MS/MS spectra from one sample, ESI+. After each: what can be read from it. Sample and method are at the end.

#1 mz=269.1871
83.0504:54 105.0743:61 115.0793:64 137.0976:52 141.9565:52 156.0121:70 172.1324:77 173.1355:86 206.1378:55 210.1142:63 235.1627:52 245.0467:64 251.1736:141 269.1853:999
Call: Losses from the precursor: C3H9N to 210.1142. Observed at 2.6 min.

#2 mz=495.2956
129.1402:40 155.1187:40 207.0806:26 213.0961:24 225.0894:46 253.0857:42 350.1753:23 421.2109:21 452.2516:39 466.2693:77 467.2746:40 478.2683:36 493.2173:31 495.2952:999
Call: Losses from the precursor: NH3 to 478.2683. Observed at 2.7 min.

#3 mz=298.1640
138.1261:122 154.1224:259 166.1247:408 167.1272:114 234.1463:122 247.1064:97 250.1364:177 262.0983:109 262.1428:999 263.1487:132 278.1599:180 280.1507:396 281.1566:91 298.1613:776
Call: Losses from the precursor: 2 H2O to 262.1428. Low-mass fragments fit 154.1224 C9H16NO+. Observed at 2.8 min.

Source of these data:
Organism: Homo sapiens
Mass spectrometer: maXis impact HD
Preparation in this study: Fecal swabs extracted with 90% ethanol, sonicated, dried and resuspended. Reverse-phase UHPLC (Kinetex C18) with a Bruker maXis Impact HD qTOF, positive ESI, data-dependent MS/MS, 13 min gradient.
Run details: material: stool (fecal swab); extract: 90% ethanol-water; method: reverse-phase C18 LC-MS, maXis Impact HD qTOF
Study: American Gut Phase 1 - Metabolomics
Repository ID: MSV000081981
